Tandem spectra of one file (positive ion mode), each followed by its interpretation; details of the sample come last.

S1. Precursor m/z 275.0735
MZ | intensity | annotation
75.8932 | 6 | 
84.0447 | 9 | 
84.0802 | 8 | 
96.9039 | 6 | 
97.0285 | 58 | C5H5O2+
98.0600 | 13 | 
105.0698 | 12 | C8H9+
110.0602 | 6 | 
114.0549 | 27 | 
141.0154 | 11 | C4H6NaO4+
154.0859 | 9 | 
176.9939 | 10 | 
180.8879 | 7 | 
183.0260 | 32 | C6H8NaO5+ (loss of C3H8O3)
185.0420 | 12 | C6H10NaO5+ (loss of C3H6O3)
197.0053 | 30 | 
201.0373 | 14 | C6H10NaO6+ (loss of C3H6O2)
213.0552 | 8 | 
215.0160 | 45 | C6H8NaO7+ (loss of C3H8O)
225.0363 | 7 | 
226.8934 | 7 | 
229.0481 | 7 | 
230.1019 | 8 | 
233.0264 | 30 | C6H10NaO8+ (loss of C3H6)
243.0473 | 194 | C8H12NaO7+ (loss of CH4O)
243.0712 | 9 | 
257.0630 | 86 | C9H14NaO7+ (loss of H2O)
275.0733 | 1000 | C9H16NaO8+ (precursor)
Result: Ion formula probably C9H16NaO8+. (p = 0.87). It comes off at 3.3 min.

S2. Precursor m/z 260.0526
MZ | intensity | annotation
70.0290 | 20 | 
74.0238 | 42 | C2H4NO2+
84.0445 | 44 | C4H6NO+
86.0963 | 20 | 
88.0393 | 1000 | C3H6NO2+
98.9841 | 860 | H4O4P+
106.0498 | 294 | C3H8NO3+
116.9946 | 24 | 
130.0500 | 24 | 
130.0864 | 21 | 
155.0104 | 34 | 
170.0448 | 22 | 
173.0210 | 408 | C3H10O6P+ (loss of C3H5NO2)
214.0572 | 25 | 
242.0422 | 23 | 
242.0662 | 110 | 
Result: Likely glycero-3-phosphoserine, NC(COP(=O)(O)OCC(O)CO)C(=O)O (C6H14NO8P, [M+H]+). (p = 0.74). It comes off at 3.3 min.
Chance of each structure for C6H14NO8P [M+H]+: glycero-3-phosphoserine, NC(COP(=O)(O)OCC(O)CO)C(=O)O: 0.74; NC(COP(=O)(O)OC(CO)CO)C(=O)O: 0.05; other: 0.21

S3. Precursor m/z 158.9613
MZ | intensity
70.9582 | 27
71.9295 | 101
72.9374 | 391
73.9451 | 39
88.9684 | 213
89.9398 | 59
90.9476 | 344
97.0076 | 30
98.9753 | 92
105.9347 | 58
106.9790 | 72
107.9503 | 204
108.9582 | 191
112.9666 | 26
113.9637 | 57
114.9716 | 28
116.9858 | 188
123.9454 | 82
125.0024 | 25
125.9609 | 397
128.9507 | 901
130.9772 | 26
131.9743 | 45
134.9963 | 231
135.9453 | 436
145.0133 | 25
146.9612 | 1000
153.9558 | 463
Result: Likely inorganic or metal-containing ion. (p = 0.80). It comes off at 3.4 min.

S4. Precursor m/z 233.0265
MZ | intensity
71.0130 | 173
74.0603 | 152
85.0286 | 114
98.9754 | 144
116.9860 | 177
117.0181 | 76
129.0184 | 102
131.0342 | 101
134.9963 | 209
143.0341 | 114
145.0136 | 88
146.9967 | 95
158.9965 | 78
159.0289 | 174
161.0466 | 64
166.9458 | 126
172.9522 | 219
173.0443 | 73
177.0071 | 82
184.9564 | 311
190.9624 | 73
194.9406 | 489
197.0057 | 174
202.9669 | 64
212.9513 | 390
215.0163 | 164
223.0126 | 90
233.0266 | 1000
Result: Likely formula C6H10O8 ([M+Na]+, ion C6H10NaO8+). Much of the strong signal is not assigned to this ion. It comes off at 3.5 min.

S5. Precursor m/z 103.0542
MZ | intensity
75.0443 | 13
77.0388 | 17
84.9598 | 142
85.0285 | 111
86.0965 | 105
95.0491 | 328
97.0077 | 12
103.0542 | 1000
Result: Fragments with one fitting formula: 77.0388 C6H5+. No confident formula. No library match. It comes off at 3.5 min.

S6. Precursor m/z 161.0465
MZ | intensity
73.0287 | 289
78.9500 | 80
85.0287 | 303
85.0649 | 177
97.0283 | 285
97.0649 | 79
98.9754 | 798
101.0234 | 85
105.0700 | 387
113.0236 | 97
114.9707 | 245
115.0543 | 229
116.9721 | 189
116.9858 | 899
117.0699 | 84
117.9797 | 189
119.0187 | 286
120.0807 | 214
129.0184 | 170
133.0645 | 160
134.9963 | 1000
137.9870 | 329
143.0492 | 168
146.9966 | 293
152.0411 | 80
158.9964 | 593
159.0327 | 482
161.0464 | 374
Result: Fragments with one fitting formula: 129.0184 C5H5O4+, 115.0543 C9H7+, 113.0236 C5H5O3+, 101.0234 C4H5O3+, 97.0649 C6H9O+, 97.0283 C5H5O2+, 85.0649 C5H9O+, 85.0287 C4H5O2+, 73.0287 C3H5O2+. No confident formula. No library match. It comes off at 3.5 min.

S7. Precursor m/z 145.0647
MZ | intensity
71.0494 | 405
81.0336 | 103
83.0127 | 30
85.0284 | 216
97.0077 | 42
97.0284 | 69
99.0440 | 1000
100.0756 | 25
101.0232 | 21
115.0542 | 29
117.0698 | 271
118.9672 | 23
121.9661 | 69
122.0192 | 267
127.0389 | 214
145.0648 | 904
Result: Ion formula probably C10H9O+. The call may need more than this one scan. It comes off at 3.6 min.

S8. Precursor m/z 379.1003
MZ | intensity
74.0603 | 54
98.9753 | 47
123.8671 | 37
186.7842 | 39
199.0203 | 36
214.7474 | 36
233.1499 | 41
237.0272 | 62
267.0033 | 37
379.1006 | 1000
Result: Composition C13H24KO10+; not identified further. This ion alone may not settle the call. It comes off at 3.6 min.

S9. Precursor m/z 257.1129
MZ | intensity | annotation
80.0497 | 29 | C5H6N+
82.0652 | 108 | C5H8N+
84.0808 | 81 | C5H10N+
85.0285 | 22 | C4H5O2+
96.0443 | 17 | 
97.0284 | 41 | C5H5O2+
98.0603 | 10 | 
108.0443 | 443 | C6H6NO+
109.0521 | 28 | 
115.0388 | 10 | 
116.9856 | 18 | 
125.0709 | 487 | C6H9N2O+
126.0786 | 30 | 
128.9508 | 19 | 
131.9505 | 11 | 
149.0233 | 101 | C8H5O3+
161.0464 | 58 | C9H7NO2+•
167.1179 | 30 | C9H15N2O+ (loss of C2H2O4)
167.9745 | 10 | 
177.0078 | 16 | 
240.0866 | 450 | C11H14NO5+ (loss of NH3)
257.1132 | 1000 | C11H17N2O5+ (precursor)
Result: Tentatively 1-(beta-Ribofuranosyl)-1,4-dihydronicotinamide, NC(=O)C1=CN(C2OC(CO)C(O)C2O)C=CC1 (C11H16N2O5, [M+H]+). (p = 0.56). It comes off at 3.7 min.
Chance of each structure for C11H16N2O5 [M+H]+: 1-(beta-Ribofuranosyl)-1,4-dihydronicotinamide, NC(=O)C1=CN(C2OC(CO)C(O)C2O)C=CC1: 0.56; NC(=O)C1=CN(C2(O)COC(CO)C2O)C=CC1: 0.03; other: 0.41

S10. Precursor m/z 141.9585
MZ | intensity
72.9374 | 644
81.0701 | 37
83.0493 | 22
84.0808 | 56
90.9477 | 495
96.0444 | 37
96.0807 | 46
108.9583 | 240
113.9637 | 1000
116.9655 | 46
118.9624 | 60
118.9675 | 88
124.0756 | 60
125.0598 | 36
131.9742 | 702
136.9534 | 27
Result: Likely inorganic or metal-containing ion. (p = 0.80). It comes off at 3.7 min.

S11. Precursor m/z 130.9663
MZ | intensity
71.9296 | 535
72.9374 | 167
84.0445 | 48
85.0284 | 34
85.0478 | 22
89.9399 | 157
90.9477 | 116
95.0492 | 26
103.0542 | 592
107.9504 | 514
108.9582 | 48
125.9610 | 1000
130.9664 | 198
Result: Likely inorganic or metal-containing ion. (p = 0.80). It comes off at 3.7 min.

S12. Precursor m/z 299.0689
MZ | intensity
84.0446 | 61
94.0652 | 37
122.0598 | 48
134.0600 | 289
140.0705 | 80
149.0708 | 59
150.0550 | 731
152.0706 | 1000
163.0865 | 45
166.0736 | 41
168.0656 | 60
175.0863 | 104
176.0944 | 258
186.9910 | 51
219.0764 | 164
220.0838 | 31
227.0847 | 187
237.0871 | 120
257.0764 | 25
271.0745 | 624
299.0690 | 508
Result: Neutral losses: CO to 271.0745. Ranked ion formulas (unconfirmed): C12H15N2O5S+ (95% of fragment height). The first would be C12H14N2O5S as [M+H]+. If C12H15N2O5S+: peaks explained: 271.0745 C11H15N2O4S+, 237.0871 C11H13N2O4+, 227.0847 C10H15N2O2S+, 219.0764 C11H11N2O3+, 175.0863 C10H11N2O+, 168.0656 C8H10NO3+, 163.0865 C9H11N2O+, 152.0706 C8H10NO2+, 150.0550 C8H8NO2+, 149.0708 C8H9N2O+, 140.0705 C7H10NO2+, 134.0600 C8H8NO+, 122.0598 C7H8NO+, 84.0446 C4H6NO+. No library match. It comes off at 3.7 min.

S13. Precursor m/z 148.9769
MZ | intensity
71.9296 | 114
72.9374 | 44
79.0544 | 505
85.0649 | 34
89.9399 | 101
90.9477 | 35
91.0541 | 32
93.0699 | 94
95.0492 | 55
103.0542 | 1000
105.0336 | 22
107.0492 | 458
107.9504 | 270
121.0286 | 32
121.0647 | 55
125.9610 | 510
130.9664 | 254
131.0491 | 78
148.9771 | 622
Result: Probably not a sample metabolite as such: iron adduct ion, FeC2H7NO3+. (p = 0.97). It comes off at 3.8 min.

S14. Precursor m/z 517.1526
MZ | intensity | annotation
177.0160 | 24 | C7H6NaO4+
185.0420 | 15 | C6H10NaO5+
192.0392 | 243 | C8H9NaO4+•
193.0473 | 19 | C8H10NaO4+
323.0729 | 10 | C13H16NaO8+
324.0803 | 23 | 
325.0893 | 10 | 
354.0923 | 14 | 
355.1002 | 197 | C14H20NaO9+
487.1457 | 5 | 
517.1525 | 1000 | C20H30NaO14+ (precursor)
Result: [M+Na]+ of C20H30O14; a weak lead is COc1cc(OC2OC(CO)C(O)C(O)C2O)cc(OC)c1OC1OC(CO)C(O)C(O)C1O or something close to it. Class: Organooxygen compounds. (p = 0.68). It comes off at 3.8 min.
Chance of each structure for C20H30O14 [M+Na]+: COc1cc(OC2OC(CO)C(O)C(O)C2O)cc(OC)c1OC1OC(CO)C(O)C(O)C1O: 0.68; other: 0.32

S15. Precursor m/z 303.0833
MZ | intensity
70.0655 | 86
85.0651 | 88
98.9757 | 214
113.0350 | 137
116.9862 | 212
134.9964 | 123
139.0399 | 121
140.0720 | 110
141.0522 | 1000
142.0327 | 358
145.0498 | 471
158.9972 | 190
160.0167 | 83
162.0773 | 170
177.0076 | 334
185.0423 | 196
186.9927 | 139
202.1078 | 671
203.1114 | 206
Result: Fragments with one fitting formula: 162.0773 C7H8N5+, 113.0350 C4H5N2O2+, 85.0651 C5H9O+, 70.0655 C4H8N+. No confident formula. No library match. It comes off at 3.8 min.

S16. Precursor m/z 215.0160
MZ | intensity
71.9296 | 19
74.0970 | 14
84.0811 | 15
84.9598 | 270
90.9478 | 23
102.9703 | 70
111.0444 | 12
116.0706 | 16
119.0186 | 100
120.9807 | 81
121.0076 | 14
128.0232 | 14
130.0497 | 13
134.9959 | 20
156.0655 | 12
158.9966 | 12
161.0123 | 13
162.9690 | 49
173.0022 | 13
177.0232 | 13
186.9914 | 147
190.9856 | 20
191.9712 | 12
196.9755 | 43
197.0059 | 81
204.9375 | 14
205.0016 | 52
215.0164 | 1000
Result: Composition C6H8NaO7+; not identified further. This ion alone may not settle the call. It comes off at 3.8 min.

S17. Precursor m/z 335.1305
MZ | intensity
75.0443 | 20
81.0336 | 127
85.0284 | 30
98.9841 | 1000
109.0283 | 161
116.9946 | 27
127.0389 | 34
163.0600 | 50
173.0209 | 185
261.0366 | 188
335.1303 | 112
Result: Fragments with one fitting formula: 109.0283 C6H5O2+, 81.0336 C5H5O+. No confident formula. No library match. It comes off at 3.9 min.

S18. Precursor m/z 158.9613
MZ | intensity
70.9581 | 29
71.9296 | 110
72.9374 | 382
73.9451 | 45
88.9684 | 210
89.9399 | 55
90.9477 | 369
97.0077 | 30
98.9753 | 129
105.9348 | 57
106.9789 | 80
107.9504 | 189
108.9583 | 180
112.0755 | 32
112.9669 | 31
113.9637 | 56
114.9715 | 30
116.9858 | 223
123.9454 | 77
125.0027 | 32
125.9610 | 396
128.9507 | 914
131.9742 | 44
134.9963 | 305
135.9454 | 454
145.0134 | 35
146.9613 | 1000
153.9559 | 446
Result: Likely inorganic or metal-containing ion. (p = 0.80). It comes off at 3.9 min.

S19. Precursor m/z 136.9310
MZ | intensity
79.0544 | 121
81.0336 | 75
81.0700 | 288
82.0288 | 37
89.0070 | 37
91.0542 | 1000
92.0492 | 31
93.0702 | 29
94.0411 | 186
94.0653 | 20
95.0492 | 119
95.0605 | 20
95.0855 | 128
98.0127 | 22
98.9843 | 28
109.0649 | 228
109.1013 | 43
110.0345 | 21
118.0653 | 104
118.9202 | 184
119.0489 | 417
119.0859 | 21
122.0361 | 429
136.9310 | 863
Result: Neutral losses: H2O to 118.9202. No confident formula. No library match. It comes off at 4.0 min.

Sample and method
Species: Solanum lycopersicum
Instrument: Q Exactive
Extract: methanol-water (1:1)
Time: 3 days post planting
Material: Seedling
Method: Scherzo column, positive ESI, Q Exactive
Title: Tomato Endophyte Positive Mode
